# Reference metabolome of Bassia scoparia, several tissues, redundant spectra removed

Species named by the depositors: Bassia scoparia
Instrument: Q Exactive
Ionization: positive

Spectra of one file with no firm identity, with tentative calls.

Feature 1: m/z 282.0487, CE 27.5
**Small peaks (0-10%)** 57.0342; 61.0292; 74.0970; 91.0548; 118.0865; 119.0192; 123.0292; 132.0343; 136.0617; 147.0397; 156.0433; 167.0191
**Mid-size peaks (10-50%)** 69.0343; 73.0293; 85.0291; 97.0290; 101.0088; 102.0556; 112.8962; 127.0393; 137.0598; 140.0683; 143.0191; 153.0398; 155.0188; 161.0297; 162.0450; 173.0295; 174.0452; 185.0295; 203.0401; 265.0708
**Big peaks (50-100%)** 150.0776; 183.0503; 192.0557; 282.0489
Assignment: By mass alone: 150.0776 C6H8N5+, 136.0617 C5H6N5+, 127.0393 C6H7O3+, 118.0865 C5H12NO2+, 102.0556 C4H8NO2+, 97.0290 C5H5O2+, 91.0548 C7H7+, 85.0291 C4H5O2+, 74.0970 C4H12N+.

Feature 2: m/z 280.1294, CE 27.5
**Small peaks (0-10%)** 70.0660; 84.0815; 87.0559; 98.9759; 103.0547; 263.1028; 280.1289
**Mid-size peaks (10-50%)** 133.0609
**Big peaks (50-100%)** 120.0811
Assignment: Tentatively Phe-Asn, NC(=O)CC(NC(=O)C(N)Cc1ccccc1)C(=O)O or a related isomer (C13H17N3O4, [M+H]+).
Structure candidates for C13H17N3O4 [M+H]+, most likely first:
  Phe-Asn, NC(=O)CC(NC(=O)C(N)Cc1ccccc1)C(=O)O 70%
  none of these 30%
Annotated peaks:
  70.0660: C4H8N+
  84.0815: C5H10N+
  87.0559: C3H7N2O+
  103.0547: C8H7+
  120.0811: C8H10N+
  133.0609: C4H9N2O3+
  263.1028: C13H15N2O4+ (NH3 lost)
  280.1289: C13H18N3O4+ (precursor)

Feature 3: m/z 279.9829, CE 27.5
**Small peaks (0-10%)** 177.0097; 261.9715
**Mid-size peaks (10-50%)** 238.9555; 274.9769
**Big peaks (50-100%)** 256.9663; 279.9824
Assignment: Likely inorganic or metal-containing ion.

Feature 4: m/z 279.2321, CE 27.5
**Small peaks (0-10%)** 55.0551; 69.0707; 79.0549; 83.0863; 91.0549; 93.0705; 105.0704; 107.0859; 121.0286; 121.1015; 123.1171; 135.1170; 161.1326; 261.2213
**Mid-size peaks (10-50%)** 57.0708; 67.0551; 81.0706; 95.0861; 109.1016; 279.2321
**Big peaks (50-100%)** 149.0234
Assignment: Composition C18H31O2+; not identified further.

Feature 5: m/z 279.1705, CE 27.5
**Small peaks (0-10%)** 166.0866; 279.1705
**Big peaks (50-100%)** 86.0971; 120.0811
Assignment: Tentatively H-Leu-Phe-OH, CC(C)CC(N)C(=O)NC(Cc1ccccc1)C(=O)O or a related isomer (C15H22N2O3, [M+H]+).
Structure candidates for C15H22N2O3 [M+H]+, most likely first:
  H-Leu-Phe-OH, CC(C)CC(N)C(=O)NC(Cc1ccccc1)C(=O)O 53%
  H-Ile-Phe, CCC(C)C(N)C(=O)NC(Cc1ccccc1)C(=O)O 6%
  none of these 41%
Annotated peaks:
  86.0971: C5H12N+
  120.0811: C8H10N+
  166.0866: C9H12NO2+
  279.1705: C15H23N2O3+ (precursor)

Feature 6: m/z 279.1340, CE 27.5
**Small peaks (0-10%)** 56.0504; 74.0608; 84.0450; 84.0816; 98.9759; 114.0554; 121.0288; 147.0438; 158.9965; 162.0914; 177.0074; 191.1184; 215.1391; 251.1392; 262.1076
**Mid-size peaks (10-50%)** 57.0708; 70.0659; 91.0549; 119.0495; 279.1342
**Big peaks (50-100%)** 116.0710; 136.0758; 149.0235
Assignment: Tentatively tyrosyl-proline, NC(Cc1ccc(O)cc1)C(=O)N1CCCC1C(=O)O or a related isomer (C14H18N2O4, [M+H]+).
Structure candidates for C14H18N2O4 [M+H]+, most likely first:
  tyrosyl-proline, NC(Cc1ccc(O)cc1)C(=O)N1CCCC1C(=O)O 66%
  none of these 34%
Annotated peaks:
  57.0708: C4H9+
  70.0659: C4H8N+
  84.0816: C5H10N+
  91.0549: C7H7+
  116.0710: C5H10NO2+
  119.0495: C8H7O+
  121.0288: C7H5O2+
  136.0758: C8H10NO+
  147.0438: C9H7O2+
  149.0235: C8H5O3+
  162.0914: C10H12NO+
  191.1184: C11H15N2O+ (C3H4O3 lost)
  251.1392: C13H19N2O3+ (CO lost)
  279.1342: C14H19N2O4+ (precursor)

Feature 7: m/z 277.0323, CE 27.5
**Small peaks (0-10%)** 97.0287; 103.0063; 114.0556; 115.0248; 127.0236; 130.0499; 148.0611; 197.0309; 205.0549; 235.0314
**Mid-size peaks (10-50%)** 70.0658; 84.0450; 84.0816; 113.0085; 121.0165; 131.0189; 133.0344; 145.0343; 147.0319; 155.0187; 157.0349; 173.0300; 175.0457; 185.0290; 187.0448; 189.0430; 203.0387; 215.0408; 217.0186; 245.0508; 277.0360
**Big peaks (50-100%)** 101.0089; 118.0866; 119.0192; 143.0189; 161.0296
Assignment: By mass alone: 148.0611 C5H10NO4+, 130.0499 C5H8NO3+, 114.0556 C5H8NO2+, 97.0287 C5H5O2+, 84.0450 C4H6NO+, 70.0658 C4H8N+.

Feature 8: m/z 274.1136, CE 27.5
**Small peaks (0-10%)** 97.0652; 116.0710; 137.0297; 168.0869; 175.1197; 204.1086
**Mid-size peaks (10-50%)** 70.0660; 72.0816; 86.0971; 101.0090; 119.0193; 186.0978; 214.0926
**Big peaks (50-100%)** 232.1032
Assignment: Mass differences fit C2H2O to 232.1032, C2H4O2 to 214.0926.

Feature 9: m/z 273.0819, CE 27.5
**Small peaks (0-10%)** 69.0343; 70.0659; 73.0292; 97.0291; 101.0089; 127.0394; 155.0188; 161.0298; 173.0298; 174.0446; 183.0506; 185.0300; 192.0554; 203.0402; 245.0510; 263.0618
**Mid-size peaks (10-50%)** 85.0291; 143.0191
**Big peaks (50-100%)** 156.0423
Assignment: Ion formula probably C8H17O10+.
Annotated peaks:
  69.0343: C4H5O+
  73.0292: C3H5O2+
  85.0291: C4H5O2+
  97.0291: C5H5O2+
  127.0394: C6H7O3+
  143.0191: C2H7O7+
  155.0188: C3H7O7+
  156.0423: C7H8O4+•
  173.0298: C3H9O8+
  183.0506: C5H11O7+ (C3H6O3 lost)
  203.0402: C4H11O9+ (C4H6O lost)

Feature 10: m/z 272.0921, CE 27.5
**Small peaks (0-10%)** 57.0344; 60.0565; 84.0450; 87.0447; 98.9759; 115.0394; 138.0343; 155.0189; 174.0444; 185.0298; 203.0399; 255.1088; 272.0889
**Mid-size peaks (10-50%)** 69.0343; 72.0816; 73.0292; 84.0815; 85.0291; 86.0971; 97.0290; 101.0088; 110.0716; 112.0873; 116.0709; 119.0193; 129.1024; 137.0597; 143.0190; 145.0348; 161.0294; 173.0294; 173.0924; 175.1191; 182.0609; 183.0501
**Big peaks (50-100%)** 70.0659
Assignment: By mass alone: 129.1024 C6H13N2O+, 116.0709 C5H10NO2+, 112.0873 C5H10N3+, 110.0716 C5H8N3+, 97.0290 C5H5O2+, 87.0447 C4H7O2+, 86.0971 C5H12N+, 85.0291 C4H5O2+, 84.0815 C5H10N+, 84.0450 C4H6NO+.

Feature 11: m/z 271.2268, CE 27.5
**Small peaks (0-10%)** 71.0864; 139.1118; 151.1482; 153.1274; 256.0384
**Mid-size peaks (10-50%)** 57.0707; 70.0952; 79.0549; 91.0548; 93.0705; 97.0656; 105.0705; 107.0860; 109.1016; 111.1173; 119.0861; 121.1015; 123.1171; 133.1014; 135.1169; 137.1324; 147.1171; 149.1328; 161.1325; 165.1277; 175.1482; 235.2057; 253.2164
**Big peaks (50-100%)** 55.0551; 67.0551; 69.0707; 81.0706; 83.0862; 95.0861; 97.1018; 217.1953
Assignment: Composition C16H31O3+; not identified further.
Annotated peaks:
  55.0551: C4H7+
  57.0707: C4H9+
  67.0551: C5H7+
  69.0707: C5H9+
  71.0864: C5H11+
  79.0549: C6H7+
  81.0706: C6H9+
  83.0862: C6H11+
  91.0548: C7H7+
  93.0705: C7H9+
  95.0861: C7H11+
  97.0656: C6H9O+
  97.1018: C7H13+
  105.0705: C8H9+
  107.0860: C8H11+
  109.1016: C8H13+
  111.1173: C8H15+
  119.0861: C9H11+
  121.1015: C9H13+
  123.1171: C9H15+
  133.1014: C10H13+
  135.1169: C10H15+
  137.1324: C10H17+
  139.1118: C9H15O+
  147.1171: C11H15+
  149.1328: C11H17+
  151.1482: C11H19+
  153.1274: C10H17O+
  175.1482: C13H19+ (C3H12O3 lost)
  217.1953: C16H25+ (3 H2O lost)
  235.2057: C16H27O+ (2 H2O lost)
  253.2164: C16H29O2+ (H2O lost)

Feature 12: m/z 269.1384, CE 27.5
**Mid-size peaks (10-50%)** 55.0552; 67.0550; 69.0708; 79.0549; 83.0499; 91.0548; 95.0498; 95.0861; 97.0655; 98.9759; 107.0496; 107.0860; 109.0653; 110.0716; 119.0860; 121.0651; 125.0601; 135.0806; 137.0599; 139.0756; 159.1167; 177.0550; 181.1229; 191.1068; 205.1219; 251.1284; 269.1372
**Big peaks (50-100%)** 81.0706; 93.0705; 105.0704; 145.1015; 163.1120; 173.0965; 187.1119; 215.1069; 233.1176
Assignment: Mass differences fit 2 H2O to 233.1176, 3 H2O to 215.1069, CH2O2 + H2O to 205.1219, C6H10O5 to 107.0860. By mass alone: 163.1120 C11H15O+, 159.1167 C12H15+, 145.1015 C11H13+, 135.0806 C9H11O+, 125.0601 C7H9O2+, 121.0651 C8H9O+, 119.0860 C9H11+, 110.0716 C5H8N3+, 109.0653 C7H9O+, 107.0860 C8H11+, 107.0496 C7H7O+, 105.0704 C8H9+, 97.0655 C6H9O+, 95.0861 C7H11+, 95.0498 C6H7O+, 93.0705 C7H9+, 91.0548 C7H7+, 79.0549 C6H7+.

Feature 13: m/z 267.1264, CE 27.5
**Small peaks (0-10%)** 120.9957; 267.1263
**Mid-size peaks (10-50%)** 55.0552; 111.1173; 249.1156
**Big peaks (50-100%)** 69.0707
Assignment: Mass differences fit H2O to 249.1156. By mass alone: 111.1173 C8H15+.

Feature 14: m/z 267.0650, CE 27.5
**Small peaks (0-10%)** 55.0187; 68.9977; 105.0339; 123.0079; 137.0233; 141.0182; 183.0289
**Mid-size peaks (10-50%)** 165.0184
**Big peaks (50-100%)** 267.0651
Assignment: Candidate ion formulas, none certain: C8H15N2O6S+ 0.29.

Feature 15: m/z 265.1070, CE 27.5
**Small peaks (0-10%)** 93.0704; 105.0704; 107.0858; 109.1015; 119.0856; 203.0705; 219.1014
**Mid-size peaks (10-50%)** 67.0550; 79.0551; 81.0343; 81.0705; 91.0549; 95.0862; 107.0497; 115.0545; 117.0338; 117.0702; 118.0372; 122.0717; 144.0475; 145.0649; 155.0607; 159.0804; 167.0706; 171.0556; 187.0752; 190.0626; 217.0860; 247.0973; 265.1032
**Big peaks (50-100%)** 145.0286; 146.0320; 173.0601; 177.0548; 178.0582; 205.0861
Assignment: Likely formula C14H16O5 ([M+H]+, ion C14H17O5+).
Structure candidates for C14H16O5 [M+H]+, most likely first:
  COc1cc(C=CC(=O)OCC=CCO)ccc1O (in silico) 20%
  none of these 80%
Annotated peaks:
  67.0550: C5H7+
  79.0551: C6H7+
  81.0343: C5H5O+
  81.0705: C6H9+
  91.0549: C7H7+
  93.0704: C7H9+
  95.0862: C7H11+
  105.0704: C8H9+
  107.0497: C7H7O+
  107.0858: C8H11+
  109.1015: C8H13+
  115.0545: C9H7+
  117.0338: C8H5O+
  117.0702: C9H9+
  119.0856: C9H11+
  145.0286: C9H5O2+
  145.0649: C10H9O+
  159.0804: C11H11O+
  167.0706: C9H11O3+ (C5H6O2 lost)
  173.0601: C11H9O2+ (C3H8O3 lost)
  177.0548: C10H9O3+ (C4H8O2 lost)
  187.0752: C12H11O2+ (C2H6O3 lost)
  190.0626: C11H10O3+•
  203.0705: C12H11O3+ (C2H6O2 lost)
  205.0861: C12H13O3+ (C2H4O2 lost)
  217.0860: C13H13O3+ (CH4O2 lost)
  219.1014: C13H15O3+ (CH2O2 lost)
  247.0973: C14H15O4+ (H2O lost)

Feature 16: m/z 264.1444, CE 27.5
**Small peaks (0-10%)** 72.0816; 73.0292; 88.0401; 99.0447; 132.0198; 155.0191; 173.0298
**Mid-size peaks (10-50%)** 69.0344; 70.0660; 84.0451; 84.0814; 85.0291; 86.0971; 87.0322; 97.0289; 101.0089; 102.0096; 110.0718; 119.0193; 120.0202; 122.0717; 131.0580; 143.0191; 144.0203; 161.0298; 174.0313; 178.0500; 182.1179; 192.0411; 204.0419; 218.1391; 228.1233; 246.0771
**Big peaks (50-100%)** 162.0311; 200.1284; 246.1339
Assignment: Ion formula probably C11H22NO6+.
Annotated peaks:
  69.0344: C4H5O+
  70.0660: C4H8N+
  72.0816: C4H10N+
  73.0292: C3H5O2+
  84.0451: C4H6NO+
  84.0814: C5H10N+
  85.0291: C4H5O2+
  86.0971: C5H12N+
  88.0401: C3H6NO2+
  97.0289: C5H5O2+
  99.0447: C5H7O2+
  120.0202: C7H4O2+•
  182.1179: C10H16NO2+ (CH6O4 lost)
  200.1284: C10H18NO3+ (CH2O2 + H2O lost)
  218.1391: C10H20NO4+ (CH2O2 lost)
  228.1233: C11H18NO4+ (2 H2O lost)
  246.1339: C11H20NO5+ (H2O lost)
